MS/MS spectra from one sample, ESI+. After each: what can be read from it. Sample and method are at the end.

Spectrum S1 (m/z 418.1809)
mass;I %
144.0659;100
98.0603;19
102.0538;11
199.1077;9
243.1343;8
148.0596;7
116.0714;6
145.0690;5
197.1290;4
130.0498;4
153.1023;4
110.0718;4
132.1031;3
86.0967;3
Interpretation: Ion C17H28N3O9+, likely [M+H]+ of C17H27N3O9; structure open. This scan alone may not settle the call. Estimated probability 0.80. Retention 2.7 min.
Peak formulas, by exact mass: 243.1343 C11H19N2O4+; 199.1077 C9H15N2O3+; 197.1290 C10H17N2O2+; 153.1023 C8H13N2O+; 148.0596 C5H10NO4+; 144.0659 C6H10NO3+; 130.0498 C5H8NO3+; 116.0714 C5H10NO2+; 102.0538 C4H8NO2+; 98.0603 C5H8NO+

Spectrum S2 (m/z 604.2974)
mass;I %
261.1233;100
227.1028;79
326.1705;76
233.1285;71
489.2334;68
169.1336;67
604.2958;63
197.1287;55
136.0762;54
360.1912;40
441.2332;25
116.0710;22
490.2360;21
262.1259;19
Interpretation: [M+H]+ of C29H41N5O9; probably beta-casochemotide-1, CC(C)C(NC(=O)C1CCCN1C(=O)C(N)Cc1ccc(O)cc1)C(=O)NC(CCC(=O)O)C(=O)N1CCCC1C(=O)O or a near isomer. Class: Polypeptides. Estimated probability 0.74. Retention 2.8 min.
Candidates for C29H41N5O9 [M+H]+, with the chance of each: beta-casochemotide-1, CC(C)C(NC(=O)C1CCCN1C(=O)C(N)Cc1ccc(O)cc1)C(=O)NC(CCC(=O)O)C(=O)N1CCCC1C(=O)O, p=0.74; something else, p=0.26
Peak formulas, by exact mass: 604.2958 precursor; 489.2334 C24H33N4O7+; 261.1233 C14H17N2O3+; 233.1285 C13H17N2O2+; 227.1028 C10H15N2O4+; 197.1287 C10H17N2O2+; 169.1336 C9H17N2O+; 136.0762 C8H10NO+; 116.0710 C5H10NO2+

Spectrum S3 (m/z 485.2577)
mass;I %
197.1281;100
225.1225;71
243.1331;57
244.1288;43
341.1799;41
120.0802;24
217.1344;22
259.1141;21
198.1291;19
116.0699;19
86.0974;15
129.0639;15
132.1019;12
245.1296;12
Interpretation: Best ion formula, uncertain: C22H37N4O8+. Estimated probability 0.63. Retention 2.3 min.
Peak formulas, by exact mass: 341.1799 C15H25N4O5+; 244.1288 C10H18N3O4+; 243.1331 C11H19N2O4+; 225.1225 C11H17N2O3+; 217.1344 C13H17N2O+; 197.1281 C10H17N2O2+; 132.1019 C6H14NO2+; 120.0802 C8H10N+; 116.0699 C5H10NO2+; 86.0974 C5H12N+

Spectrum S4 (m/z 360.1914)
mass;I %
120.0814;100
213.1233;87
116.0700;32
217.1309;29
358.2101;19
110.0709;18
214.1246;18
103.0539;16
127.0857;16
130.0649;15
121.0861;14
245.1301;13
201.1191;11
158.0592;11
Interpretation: Best ion formula, uncertain: C19H26N3O4+. Estimated probability 0.58. Retention 3.2 min.
Candidates for C19H25N3O4 [M+H]+, with the chance of each: Phe-Pro-Pro, NC(Cc1ccccc1)C(=O)N1CCCC1C(=O)N1CCCC1C(=O)O, p=0.38; Pro-Phe-Pro, O=C(NC(Cc1ccccc1)C(=O)N1CCCC1C(=O)O)C1CCCN1, p=0.03; something else, p=0.59
Peak formulas, by exact mass: 245.1301 C14H17N2O2+; 213.1233 C10H17N2O3+; 158.0592 C10H8NO+; 130.0649 C9H8N+; 127.0857 C6H11N2O+; 120.0814 C8H10N+; 116.0700 C5H10NO2+; 110.0709 C5H8N3+; 103.0539 C8H7+

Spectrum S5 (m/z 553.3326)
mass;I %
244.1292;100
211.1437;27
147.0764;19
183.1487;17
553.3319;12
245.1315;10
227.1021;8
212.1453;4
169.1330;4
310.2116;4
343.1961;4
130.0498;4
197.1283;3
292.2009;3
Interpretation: [M+H]+ of C26H44N6O7; a weak lead is CC(C)CC(N)C(=O)N1CCCC1C(=O)NC(C(=O)N1CCCC1C(=O)NC(CCC(N)=O)C(=O)O)C(C)C or something close to it. Estimated probability 0.54. Retention 2.9 min.
Candidates for C26H44N6O7 [M+H]+, with the chance of each: CC(C)CC(N)C(=O)N1CCCC1C(=O)NC(C(=O)N1CCCC1C(=O)NC(CCC(N)=O)C(=O)O)C(C)C, p=0.54; CCC(C)C(N)C(=O)N1CCCC1C(=O)NC(C(=O)N1CCCC1C(=O)NC(CCC(N)=O)C(=O)O)C(C)C (in silico), p=0.07; something else, p=0.39
Peak formulas, by exact mass: 553.3319 precursor; 244.1292 C10H18N3O4+; 211.1437 C11H19N2O2+; 183.1487 C10H19N2O+; 169.1330 C9H17N2O+; 147.0764 C5H11N2O3+

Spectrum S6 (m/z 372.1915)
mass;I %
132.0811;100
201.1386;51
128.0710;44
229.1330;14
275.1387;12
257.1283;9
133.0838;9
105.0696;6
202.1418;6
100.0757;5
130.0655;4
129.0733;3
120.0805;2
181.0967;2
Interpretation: Best ion formula, uncertain: C20H26N3O4+. Estimated probability 0.65. Retention 3.3 min.
Peak formulas, by exact mass: 275.1387 C15H19N2O3+ loss of C5H7NO; 257.1283 C15H17N2O2+; 229.1330 C14H17N2O+; 201.1386 C13H17N2+; 132.0811 C9H10N+; 128.0710 C6H10NO2+; 105.0696 C8H9+; 100.0757 C5H10NO+

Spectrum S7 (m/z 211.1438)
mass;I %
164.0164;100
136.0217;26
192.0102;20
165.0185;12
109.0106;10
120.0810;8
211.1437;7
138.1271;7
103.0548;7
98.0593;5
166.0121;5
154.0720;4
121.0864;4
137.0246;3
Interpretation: Best ion formula, uncertain: C11H19N2O2+. This scan alone may not settle the call. Some main peaks are unassigned, so the spectrum may be mixed. Retention 2.7 min.

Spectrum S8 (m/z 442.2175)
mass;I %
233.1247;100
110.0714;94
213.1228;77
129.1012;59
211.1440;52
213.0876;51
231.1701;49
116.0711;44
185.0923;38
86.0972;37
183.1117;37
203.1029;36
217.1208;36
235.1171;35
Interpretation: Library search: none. Formula candidates: C20H32N3O8+, score 0.08. By mass alone: 116.0711 C5H10NO2+, 86.0972 C5H12N+. Commonly read as 86.0972 (leucine or isoleucine immonium), though other structures fit. Retention 3.0 min.

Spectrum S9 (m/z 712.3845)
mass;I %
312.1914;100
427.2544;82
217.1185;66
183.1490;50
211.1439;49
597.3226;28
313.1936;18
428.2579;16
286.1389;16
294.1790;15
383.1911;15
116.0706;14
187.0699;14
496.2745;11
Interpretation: Best ion formula, uncertain: C32H54N7O11+. Estimated probability 0.59. Retention 3.2 min.
Peak formulas, by exact mass: 211.1439 C11H19N2O2+; 183.1490 C10H19N2O+; 116.0706 C5H10NO2+

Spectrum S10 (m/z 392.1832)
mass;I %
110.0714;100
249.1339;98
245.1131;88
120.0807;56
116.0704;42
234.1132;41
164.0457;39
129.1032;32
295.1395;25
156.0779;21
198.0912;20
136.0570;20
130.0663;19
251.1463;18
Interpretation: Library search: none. Formula candidates: C19H26N3O6+, score 0.20. By mass alone: 116.0704 C5H10NO2+. Retention 2.5 min.

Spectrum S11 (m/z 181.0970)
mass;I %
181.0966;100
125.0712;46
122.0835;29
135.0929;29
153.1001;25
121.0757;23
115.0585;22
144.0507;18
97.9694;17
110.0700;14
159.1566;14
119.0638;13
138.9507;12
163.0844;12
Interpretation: Best ion formula, uncertain: C9H13N2O2+. Possibly formed in the source. Retention 2.3 min.

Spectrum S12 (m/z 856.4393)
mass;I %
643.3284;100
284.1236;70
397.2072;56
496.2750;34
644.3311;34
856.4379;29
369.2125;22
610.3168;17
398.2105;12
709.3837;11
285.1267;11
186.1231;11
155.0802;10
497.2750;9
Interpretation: Ion C37H62N9O14+, likely [M+H]+ of C37H61N9O14; structure open. Class: Carboxylic acids and derivatives. Estimated probability 0.85. Retention 3.1 min.
Candidates for C37H61N9O14 [M+H]+, with the chance of each: CCC(C)C(NC(=O)C(CCC(=O)O)NC(=O)CNC(=O)C1CCCN1C(=O)C(NC(=O)C(N)CC(N)=O)C(C)C)C(=O)NC(C(=O)NC(CCC(=O)O)C(=O)O)C(C)C (in silico), p=0.07; CC(C)CC(NC(=O)C(CCC(=O)O)NC(=O)CNC(=O)C1CCCN1C(=O)C(NC(=O)C(N)CC(N)=O)C(C)C)C(=O)NC(C(=O)NC(CCC(=O)O)C(=O)O)C(C)C (in silico), p=0.04; something else, p=0.89

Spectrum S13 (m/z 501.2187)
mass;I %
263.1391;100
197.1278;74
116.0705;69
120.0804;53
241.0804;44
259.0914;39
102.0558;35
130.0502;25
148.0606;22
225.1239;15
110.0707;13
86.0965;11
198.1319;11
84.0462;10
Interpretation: Ion C21H33N4O10+, likely [M+H]+ of C21H32N4O10; structure open. This scan alone may not settle the call. Estimated probability 0.83. Retention 2.7 min.
Candidates for C21H32N4O10 [M+H]+, with the chance of each: CC(C)CC(NC(=O)C1CCC(=O)N1)C(=O)NC(CCC(=O)O)C(=O)NC(CCC(=O)O)C(=O)O (in silico), p=0.07; CCC(C)C(NC(=O)C1CCC(=O)N1)C(=O)NC(CCC(=O)O)C(=O)NC(CCC(=O)O)C(=O)O (in silico), p=0.06; something else, p=0.87
Peak formulas, by exact mass: 263.1391 C14H19N2O3+; 225.1239 C11H17N2O3+; 197.1278 C10H17N2O2+; 148.0606 C5H10NO4+; 130.0502 C5H8NO3+; 120.0804 C8H10N+; 116.0705 C5H10NO2+; 110.0707 C5H8N3+; 102.0558 C4H8NO2+; 86.0965 C5H12N+; 84.0462 C4H6NO+

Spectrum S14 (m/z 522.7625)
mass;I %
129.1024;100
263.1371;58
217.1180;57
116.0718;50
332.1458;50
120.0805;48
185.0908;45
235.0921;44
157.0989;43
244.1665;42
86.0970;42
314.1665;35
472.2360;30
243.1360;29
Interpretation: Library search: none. No confident formula. By mass alone: 116.0718 C5H10NO2+, 86.0970 C5H12N+. Commonly read as 86.0970 (leucine or isoleucine immonium), though other structures fit. Retention 2.5 min.

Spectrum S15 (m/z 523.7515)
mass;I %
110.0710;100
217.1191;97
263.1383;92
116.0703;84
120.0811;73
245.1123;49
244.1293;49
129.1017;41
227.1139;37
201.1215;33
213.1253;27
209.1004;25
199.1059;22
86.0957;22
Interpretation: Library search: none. No confident formula. By mass alone: 116.0703 C5H10NO2+, 86.0957 C5H12N+. Commonly read as 86.0957 (leucine or isoleucine immonium), though other structures fit. Retention 2.7 min.

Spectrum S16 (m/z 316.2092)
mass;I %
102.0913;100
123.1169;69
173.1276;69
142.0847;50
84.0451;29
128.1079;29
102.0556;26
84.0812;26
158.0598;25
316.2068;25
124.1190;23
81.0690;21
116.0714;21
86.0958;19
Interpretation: Best ion formula, uncertain: C16H30NO5+. This scan alone may not settle the call. Estimated probability 0.68. Retention 2.4 min.
Candidates for C16H29NO5 [M+H]+, with the chance of each: COC(=O)CCC(=O)OCCN1C(C)(C)CC(O)CC1(C)C, p=0.27; C=C(CC(=O)OC)OOCCN1C(C)(C)CC(O)CC1(C)C, p=0.05; COC(=O)CCC(=O)OCCN1C(C)(C)CCC(O)C1(C)C, p=0.04; something else, p=0.64
Peak formulas, by exact mass: 158.0598 C10H8NO+; 142.0847 C7H12NO2+; 128.1079 C7H14NO+; 123.1169 C9H15+; 116.0714 C5H10NO2+; 102.0913 C5H12NO+; 102.0556 C4H8NO2+; 86.0958 C5H12N+; 84.0812 C5H10N+; 84.0451 C4H6NO+; 81.0690 C6H9+

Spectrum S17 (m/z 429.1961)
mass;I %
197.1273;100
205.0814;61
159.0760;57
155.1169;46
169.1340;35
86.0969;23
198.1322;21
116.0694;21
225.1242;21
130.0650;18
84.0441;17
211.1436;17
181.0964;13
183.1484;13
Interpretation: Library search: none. Formula candidates: C22H29N4O3S+, score 0.13. By mass alone: 116.0694 C5H10NO2+, 86.0969 C5H12N+. Commonly read as 86.0969 (leucine or isoleucine immonium), though other structures fit. Retention 2.4 min.

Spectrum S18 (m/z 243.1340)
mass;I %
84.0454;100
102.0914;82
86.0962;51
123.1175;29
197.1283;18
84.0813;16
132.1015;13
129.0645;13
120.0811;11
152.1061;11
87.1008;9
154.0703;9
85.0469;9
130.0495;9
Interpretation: Best ion formula, uncertain: C11H19N2O4+. Estimated probability 0.88. Retention 2.5 min.
Candidates for C11H18N2O4 [M+H]+, with the chance of each: Pyroglutamylleucine, CC(C)CC(NC(=O)C1CCC(=O)N1)C(=O)O, p=0.14; CC=C(NC=O)C(=O)NC(CC(C)C)C(=O)O (in silico), p=0.03; something else, p=0.83
Peak formulas, by exact mass: 197.1283 C10H17N2O2+ loss of CH2O2; 152.1061 C9H14NO+ loss of C2H5NO3; 132.1015 C6H14NO2+; 130.0495 C5H8NO3+; 129.0645 C5H9N2O2+; 123.1175 C9H15+; 120.0811 C8H10N+; 102.0914 C5H12NO+; 86.0962 C5H12N+; 84.0813 C5H10N+; 84.0454 C4H6NO+

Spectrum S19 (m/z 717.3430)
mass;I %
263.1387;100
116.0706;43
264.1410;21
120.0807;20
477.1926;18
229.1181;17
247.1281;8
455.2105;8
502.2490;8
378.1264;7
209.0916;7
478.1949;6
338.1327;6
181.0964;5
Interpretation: Ion C34H49N6O11+, likely [M+H]+ of C34H48N6O11; structure open. Estimated probability 0.77. Retention 2.7 min.
Peak formulas, by exact mass: 263.1387 C14H19N2O3+; 209.0916 C10H13N2O3+; 181.0964 C9H13N2O2+; 120.0807 C8H10N+; 116.0706 C5H10NO2+

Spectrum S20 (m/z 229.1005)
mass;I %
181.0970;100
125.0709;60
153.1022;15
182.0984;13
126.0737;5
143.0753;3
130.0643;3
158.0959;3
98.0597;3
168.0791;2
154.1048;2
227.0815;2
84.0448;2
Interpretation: [M+H]+ of C10H16N2O2S; a weak lead is cyclo(methionylpropyl), CSCCC1NC(=O)C2CCCN2C1=O or something close to it. Estimated probability 0.58. Retention 2.3 min.
Candidates for C10H16N2O2S [M+H]+, with the chance of each: cyclo(methionylpropyl), CSCCC1NC(=O)C2CCCN2C1=O, p=0.58; something else, p=0.42
Peak formulas, by exact mass: 181.0970 C9H13N2O2+ loss of CH4S; 153.1022 C8H13N2O+ loss of C2H4OS; 125.0709 C6H9N2O+

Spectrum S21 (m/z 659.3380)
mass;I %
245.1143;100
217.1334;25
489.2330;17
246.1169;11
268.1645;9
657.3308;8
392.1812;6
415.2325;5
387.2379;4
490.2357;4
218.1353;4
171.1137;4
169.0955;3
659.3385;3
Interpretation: [M+H]+ of C32H46N6O9; probably CC(NC(=O)C(N)C(C)C)C(=O)N1CCCC1C(=O)NC(Cc1ccccc1)C(=O)N1CCCC1C(=O)NC(CCC(=O)O)C(=O)O or a near isomer. Estimated probability 0.79. Retention 3.2 min.
Candidates for C32H46N6O9 [M+H]+, with the chance of each: CC(NC(=O)C(N)C(C)C)C(=O)N1CCCC1C(=O)NC(Cc1ccccc1)C(=O)N1CCCC1C(=O)NC(CCC(=O)O)C(=O)O, p=0.79; something else, p=0.21
Peak formulas, by exact mass: 659.3385 precursor; 217.1334 C13H17N2O+

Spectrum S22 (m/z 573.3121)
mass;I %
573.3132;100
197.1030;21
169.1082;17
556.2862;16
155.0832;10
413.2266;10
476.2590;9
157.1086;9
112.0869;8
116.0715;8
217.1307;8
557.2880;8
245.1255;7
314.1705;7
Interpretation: [M+H]+ of C27H40N8O6; a weak lead is NC(N)=NCCCC(N)C(=O)NCC(=O)N1CCCC1C(=O)NC(Cc1ccccc1)C(=O)N1CCCC1C(=O)O or something close to it. Estimated probability 0.50. Retention 3.0 min.
Peak formulas, by exact mass: 573.3132 precursor; 556.2862 C27H38N7O6+ loss of NH3; 476.2590 C22H34N7O5+ loss of C5H7NO; 217.1307 C8H17N4O3+; 169.1082 C7H13N4O+; 157.1086 C6H13N4O+; 155.0832 C7H11N2O2+; 116.0715 C5H10NO2+; 112.0869 C5H10N3+

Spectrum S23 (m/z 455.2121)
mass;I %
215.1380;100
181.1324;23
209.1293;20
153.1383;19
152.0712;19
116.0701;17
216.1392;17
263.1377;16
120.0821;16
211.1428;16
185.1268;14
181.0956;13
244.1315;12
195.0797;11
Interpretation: Best ion formula, uncertain: C20H31N4O8+. Estimated probability 0.83. Retention 2.4 min.
Candidates for C20H32N4O9 [M+H-H2O]+, with the chance of each: CC(C)C(NC(=O)C1CCCN1C(=O)C(CCC(=O)O)NC(=O)C(N)CCC(=O)O)C(=O)O (in silico), p=0.14; something else, p=0.86
Peak formulas, by exact mass: 215.1380 C10H19N2O3+; 211.1428 C11H19N2O2+; 209.1293 C11H17N2O2+; 195.0797 C14H11O+; 185.1268 C9H17N2O2+; 181.1324 C10H17N2O+; 181.0956 C9H13N2O2+; 153.1383 C9H17N2+; 152.0712 C8H10NO2+; 120.0821 C8H10N+; 116.0701 C5H10NO2+

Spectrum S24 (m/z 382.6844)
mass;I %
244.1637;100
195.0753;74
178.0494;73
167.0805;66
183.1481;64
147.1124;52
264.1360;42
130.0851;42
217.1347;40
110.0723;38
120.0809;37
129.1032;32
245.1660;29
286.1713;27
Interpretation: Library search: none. No confident formula. Retention 2.4 min.

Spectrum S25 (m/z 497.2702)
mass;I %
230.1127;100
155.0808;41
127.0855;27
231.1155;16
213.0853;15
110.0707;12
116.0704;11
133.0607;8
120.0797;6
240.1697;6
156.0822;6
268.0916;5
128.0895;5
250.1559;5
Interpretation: [M+H]+ of C22H36N6O7; a weak lead is CCC(C)C(NC(=O)C1CCCN1C(=O)CN)C(=O)N1CCCC1C(=O)NC(CC(N)=O)C(=O)O or something close to it. Estimated probability 0.52. Retention 2.4 min.
Candidates for C22H36N6O7 [M+H]+, with the chance of each: CCC(C)C(NC(=O)C1CCCN1C(=O)CN)C(=O)N1CCCC1C(=O)NC(CC(N)=O)C(=O)O, p=0.30; CC(C)CC(NC(=O)C1CCCN1C(=O)CN)C(=O)N1CCCC1C(=O)NC(CC(N)=O)C(=O)O (in silico), p=0.10; something else, p=0.60
Peak formulas, by exact mass: 250.1559 C13H20N3O2+; 240.1697 C12H22N3O2+; 230.1127 C9H16N3O4+; 155.0808 C7H11N2O2+; 133.0607 C4H9N2O3+; 120.0797 C8H10N+; 116.0704 C5H10NO2+; 110.0707 C5H8N3+

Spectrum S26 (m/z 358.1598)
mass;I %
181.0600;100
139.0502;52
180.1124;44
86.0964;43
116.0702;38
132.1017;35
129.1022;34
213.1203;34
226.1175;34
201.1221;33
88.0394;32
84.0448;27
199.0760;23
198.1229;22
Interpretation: Best ion formula, uncertain: C15H24N3O7+. This scan alone may not settle the call. Estimated probability 0.73. Retention 2.6 min.
Peak formulas, by exact mass: 226.1175 C10H16N3O3+; 201.1221 C9H17N2O3+; 199.0760 C13H11O2+; 198.1229 C9H16N3O2+; 181.0600 C8H9N2O3+; 180.1124 C9H14N3O+; 139.0502 C6H7N2O2+; 132.1017 C6H14NO2+; 129.1022 C6H13N2O+; 116.0702 C5H10NO2+; 88.0394 C3H6NO2+; 86.0964 C5H12N+; 84.0448 C4H6NO+

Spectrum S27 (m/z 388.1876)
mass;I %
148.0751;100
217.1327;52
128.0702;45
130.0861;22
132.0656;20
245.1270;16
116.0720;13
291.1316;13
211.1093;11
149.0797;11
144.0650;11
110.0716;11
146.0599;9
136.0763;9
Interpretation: Best ion formula, uncertain: C18H27N3NaO5+. Another ion of the same compound would help confirm this. Estimated probability 0.63. Retention 2.7 min.
Peak formulas, by exact mass: 146.0599 C9H8NO+; 136.0763 C8H10NO+; 132.0656 C5H10NO3+; 130.0861 C6H12NO2+; 116.0720 C5H10NO2+; 110.0716 C5H8N3+

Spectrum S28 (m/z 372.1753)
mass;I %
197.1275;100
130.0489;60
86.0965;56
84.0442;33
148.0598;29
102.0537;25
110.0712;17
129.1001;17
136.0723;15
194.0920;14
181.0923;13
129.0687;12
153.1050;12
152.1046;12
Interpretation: Best ion formula, uncertain: C16H26N3O7+. This scan alone may not settle the call. Estimated probability 0.90. Retention 2.4 min.
Candidates, with the chance of each: Glu-Leu-Glu, CC(C)CC(NC(=O)C(N)CCC(=O)O)C(=O)NC(CCC(=O)O)C(=O)O as [M+H-H2O]+, p=0.09; CC(C)CC(NC(=O)C1CCC(=O)N1)C(=O)NC(CCC(=O)O)C(=O)O as [M+H]+ (in silico), p=0.03; something else, p=0.88
Peak formulas, by exact mass: 197.1275 C10H17N2O2+; 194.0920 C9H12N3O2+; 152.1046 C4H14N3O3+; 148.0598 C5H10NO4+; 136.0723 C3H10N3O3+; 130.0489 C5H8NO3+; 129.0687 C10H9+; 110.0712 C5H8N3+; 102.0537 C4H8NO2+; 86.0965 C5H12N+; 84.0442 C4H6NO+

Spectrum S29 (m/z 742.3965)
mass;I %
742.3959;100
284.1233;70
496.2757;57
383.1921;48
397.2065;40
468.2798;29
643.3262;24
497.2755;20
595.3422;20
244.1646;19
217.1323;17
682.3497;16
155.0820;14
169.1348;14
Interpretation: [M+H]+ of C33H55N7O12; a weak lead is CCC(C)C(NC(=O)C(CCC(=O)O)NC(=O)CNC(=O)C1CCCN1C(=O)C(N)C(C)C)C(=O)NC(C(=O)NC(CCC(=O)O)C(=O)O)C(C)C or something close to it. Estimated probability 0.60. Retention 3.0 min.
Candidates for C33H55N7O12 [M+H]+, with the chance of each: CCC(C)C(NC(=O)C(CCC(=O)O)NC(=O)CNC(=O)C1CCCN1C(=O)C(N)C(C)C)C(=O)NC(C(=O)NC(CCC(=O)O)C(=O)O)C(C)C, p=0.60; CC(C)CC(NC(=O)C(CCC(=O)O)NC(=O)CNC(=O)C1CCCN1C(=O)C(N)C(C)C)C(=O)NC(C(=O)NC(CCC(=O)O)C(=O)O)C(C)C (in silico), p=0.03; something else, p=0.37
Peak formulas, by exact mass: 742.3959 precursor; 244.1646 C11H22N3O3+; 169.1348 C9H17N2O+; 155.0820 C7H11N2O2+

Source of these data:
Source given for the study: environmental samples
MS platform: maXis
Preparation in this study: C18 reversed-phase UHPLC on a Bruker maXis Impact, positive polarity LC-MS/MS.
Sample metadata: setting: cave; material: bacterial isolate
Title: Cave Bacteria Metabolic Profiling
